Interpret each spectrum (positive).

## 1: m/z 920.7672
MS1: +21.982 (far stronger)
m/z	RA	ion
95.086	999	C7H11+
81.070	960	C6H9+
67.055	929	C5H7+
93.070	782	C7H9+
91.954	745
83.086	617	C6H11+
107.086	577	C8H11+
109.102	556	C8H13+
121.102	470	C9H13+
119.086	445	C9H11+
317.210	415	C20H29O3+
91.054	393	C7H7+
133.102	389	C10H13+
226.951	365
795.992	349
137.097	342	C9H13O+
839.454	329
79.054	310	C6H7+
717.299	306
319.223	273
163.149	272	C12H19+
223.741	271
ID: Ion formula probably C59H102NO6+. tR 1140 s. Collision energy 27.5.

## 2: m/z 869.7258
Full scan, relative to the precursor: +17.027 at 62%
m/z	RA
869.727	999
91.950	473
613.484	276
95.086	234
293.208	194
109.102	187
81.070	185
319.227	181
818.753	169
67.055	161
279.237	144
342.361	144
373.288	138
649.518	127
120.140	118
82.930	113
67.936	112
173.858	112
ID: Fragments with one fitting formula: 109.102 C8H13+, 95.086 C7H11+, 81.070 C6H9+, 67.055 C5H7+. tR 1141 s. Collision energy 27.5.

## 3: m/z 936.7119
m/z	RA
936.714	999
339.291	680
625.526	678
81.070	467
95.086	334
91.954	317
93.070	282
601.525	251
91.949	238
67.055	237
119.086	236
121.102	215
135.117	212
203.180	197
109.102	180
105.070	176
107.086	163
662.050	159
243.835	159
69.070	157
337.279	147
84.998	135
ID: Fragments with one fitting formula: 135.117 C10H15+, 121.102 C9H13+, 119.086 C9H11+, 109.102 C8H13+, 107.086 C8H11+, 105.070 C8H9+, 95.086 C7H11+, 93.070 C7H9+, 81.070 C6H9+, 69.070 C5H9+, 67.055 C5H7+. The spectrum may be mixed. tR 1144 s. Collision energy 27.5.

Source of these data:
Species: Mus musculus
Acquired on: Thermo Q Exactive Orbitrap
Medium: control diet
Material: blood plasma
Treatment: vehicle
Sample: diet: ctrl; sample source: Plasma
Dataset: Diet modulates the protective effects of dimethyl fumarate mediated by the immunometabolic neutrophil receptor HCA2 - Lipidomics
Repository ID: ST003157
